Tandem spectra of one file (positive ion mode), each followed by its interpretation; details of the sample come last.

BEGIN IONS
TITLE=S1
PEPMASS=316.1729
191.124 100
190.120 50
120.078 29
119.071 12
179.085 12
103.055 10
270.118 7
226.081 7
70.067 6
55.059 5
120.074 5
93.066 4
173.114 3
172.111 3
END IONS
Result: Small ions: 119.071 C5H11O3+, 103.055 C8H7+. It comes off at 947 s.

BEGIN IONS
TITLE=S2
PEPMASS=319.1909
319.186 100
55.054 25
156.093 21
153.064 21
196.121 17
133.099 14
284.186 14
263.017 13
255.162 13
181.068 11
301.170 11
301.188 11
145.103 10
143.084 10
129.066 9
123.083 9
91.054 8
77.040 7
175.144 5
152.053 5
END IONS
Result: Small ions: 129.066 C5H9N2O2+, 91.054 C7H7+, 55.054 C4H7+. It comes off at 948 s.

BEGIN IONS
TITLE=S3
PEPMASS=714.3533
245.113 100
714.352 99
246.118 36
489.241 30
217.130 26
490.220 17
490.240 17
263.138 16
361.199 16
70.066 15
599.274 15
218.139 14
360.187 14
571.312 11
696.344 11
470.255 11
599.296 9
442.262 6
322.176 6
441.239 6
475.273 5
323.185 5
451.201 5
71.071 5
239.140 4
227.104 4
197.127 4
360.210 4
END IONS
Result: Losses from the precursor: H2O to 696.344. Small ions: 70.066 C4H8N+. It comes off at 951 s.

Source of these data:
Source given for the study: vinegar
Instrument: Agilent 5977B,  TripleTOF5600
This injection: material: commercial vinegar
Project: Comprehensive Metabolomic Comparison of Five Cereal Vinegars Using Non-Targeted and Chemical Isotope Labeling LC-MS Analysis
Tags: GC-MS, LC-MS
MassIVE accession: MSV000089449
